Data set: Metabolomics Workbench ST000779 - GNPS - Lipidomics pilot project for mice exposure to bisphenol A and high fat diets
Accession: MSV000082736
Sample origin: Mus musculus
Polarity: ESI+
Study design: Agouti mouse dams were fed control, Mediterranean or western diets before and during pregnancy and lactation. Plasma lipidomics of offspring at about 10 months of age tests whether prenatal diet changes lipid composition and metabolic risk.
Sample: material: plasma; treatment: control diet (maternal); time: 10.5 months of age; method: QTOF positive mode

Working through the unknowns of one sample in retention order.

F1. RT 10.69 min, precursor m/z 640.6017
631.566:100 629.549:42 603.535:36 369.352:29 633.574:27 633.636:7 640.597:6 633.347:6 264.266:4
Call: Best ion formula, uncertain: C43H78NO2+. Some main peaks are unassigned, so the spectrum may be mixed.

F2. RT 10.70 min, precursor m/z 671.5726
671.573:100[C45H76NaO2+ precursor] 303.231:14[C18H32NaO2+] 669.454:4 369.353:2[C27H45+] 650.597:2 631.565:1
Call: A weak lead: CE 18:2, C45H76O2, [M+Na]+. This scan alone may not settle the call.

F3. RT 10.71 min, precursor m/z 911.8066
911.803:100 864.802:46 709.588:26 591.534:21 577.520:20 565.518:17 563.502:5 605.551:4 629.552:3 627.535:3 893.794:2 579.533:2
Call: Best ion formula, uncertain: C59H107O6+.

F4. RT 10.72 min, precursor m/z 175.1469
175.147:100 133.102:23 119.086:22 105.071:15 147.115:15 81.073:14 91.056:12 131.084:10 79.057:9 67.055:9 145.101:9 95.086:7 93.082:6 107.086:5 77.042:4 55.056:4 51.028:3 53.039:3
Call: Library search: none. No formula scored well. Losses from the precursor: C2H4 to 147.115, C5H8 to 107.086. Fragments with one fitting formula: 133.102 C10H13+, 107.086 C8H11+, 95.086 C7H11+, 53.039 C4H5+.

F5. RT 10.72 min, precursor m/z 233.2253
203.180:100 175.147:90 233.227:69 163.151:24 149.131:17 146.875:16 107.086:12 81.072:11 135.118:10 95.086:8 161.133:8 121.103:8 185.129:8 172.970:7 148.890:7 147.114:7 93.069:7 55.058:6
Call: Best ion formula, uncertain: C17H29+. This scan alone may not settle the call.

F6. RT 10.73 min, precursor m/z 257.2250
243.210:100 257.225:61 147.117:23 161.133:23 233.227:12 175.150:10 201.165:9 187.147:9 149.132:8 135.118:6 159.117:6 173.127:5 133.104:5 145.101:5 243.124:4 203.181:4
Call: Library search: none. No formula scored well. Fragments with one fitting formula: 159.117 C12H15+, 149.132 C11H17+, 147.117 C11H15+, 135.118 C10H15+.

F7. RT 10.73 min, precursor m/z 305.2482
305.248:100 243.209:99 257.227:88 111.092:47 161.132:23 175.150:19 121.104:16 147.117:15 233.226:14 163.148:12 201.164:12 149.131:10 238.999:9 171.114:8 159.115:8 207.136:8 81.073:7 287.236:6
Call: Likely formula C20H32O2 ([M+H]+, ion C20H33O2+).

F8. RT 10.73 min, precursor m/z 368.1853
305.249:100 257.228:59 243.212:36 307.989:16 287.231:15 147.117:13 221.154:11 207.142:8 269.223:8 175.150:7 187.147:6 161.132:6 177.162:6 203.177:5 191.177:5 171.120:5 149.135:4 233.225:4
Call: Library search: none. No formula scored well. Fragments with one fitting formula: 161.132 C12H17+, 147.117 C11H15+.

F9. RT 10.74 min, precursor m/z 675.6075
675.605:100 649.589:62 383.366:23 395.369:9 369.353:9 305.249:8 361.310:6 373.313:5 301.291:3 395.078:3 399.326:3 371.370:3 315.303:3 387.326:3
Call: Best ion formula, uncertain: C47H79O2+.

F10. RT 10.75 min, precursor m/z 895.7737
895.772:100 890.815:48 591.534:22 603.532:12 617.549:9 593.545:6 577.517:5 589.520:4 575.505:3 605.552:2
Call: The ion is C56H104NaO6+. Another ion of the same compound would help confirm this.

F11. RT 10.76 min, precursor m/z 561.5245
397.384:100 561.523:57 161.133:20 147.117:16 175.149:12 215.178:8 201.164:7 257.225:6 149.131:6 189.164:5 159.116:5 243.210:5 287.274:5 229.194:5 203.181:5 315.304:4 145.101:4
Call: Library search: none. Ranked ion formulas (unconfirmed): C37H69O3+ (55% of fragment height). Fragments with one fitting formula: 161.133 C12H17+, 147.117 C11H15+.

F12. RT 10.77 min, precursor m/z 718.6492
397.384:100[C29H49+] 718.650:29[C49H84NO2+ precursor] 697.591:25
Call: [M+NH4]+ of C49H80O2; a weak lead is SE 29:1/20:4, CCC=CCC=CCC=CCC=CCCCCCCC(=O)OC1CCC2(C)C(=CCC3C2CCC2(C)C(C(C)CCC(CC)C(C)C)CCC32)C1 or something close to it. Class: Steroids and steroid derivatives.
Candidates for C49H80O2 [M+NH4]+, with the chance of each: SE 29:1/20:4, CCC=CCC=CCC=CCC=CCCCCCCC(=O)OC1CCC2(C)C(=CCC3C2CCC2(C)C(C(C)CCC(CC)C(C)C)CCC32)C1, p=0.60; CCCCCC=CC=CC=CC=CCCCCCCCC(=O)OC1CCC2(C)C(=CCC3C2CCC2(C)C(C(C)CCC(C)C(C)C)CCC32)C1, p=0.03; not listed, p=0.37

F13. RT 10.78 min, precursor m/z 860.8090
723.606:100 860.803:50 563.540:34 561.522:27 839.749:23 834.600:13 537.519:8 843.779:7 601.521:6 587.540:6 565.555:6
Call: The ion is C55H106NO5+. This scan alone may not settle the call. Some main peaks are unassigned, so the spectrum may be mixed.

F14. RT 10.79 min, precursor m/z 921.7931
916.833:100 605.550:90 921.797:70[C58H106NaO6+ precursor] 603.533:53[C37H72NaO4+] 617.551:28 631.563:16[C39H76NaO4+] 619.567:14 601.520:13 577.517:11[C35H70NaO4+] 898.894:11 615.533:5[C38H72NaO4+]
Call: Best ion formula, uncertain: C58H106NaO6+.

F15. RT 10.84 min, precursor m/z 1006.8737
1006.881:100[C63H117NNaO6+ precursor] 942.830:97 631.563:27[C39H76NaO4+] 645.583:13 599.502:10 603.536:8 989.856:7[C63H114NaO6+] 707.599:6[C45H80NaO4+] 685.615:5 679.565:4[C43H76NaO4+]
Call: Best ion formula, uncertain: C63H117NNaO6+. Another ion of the same compound would help confirm this.
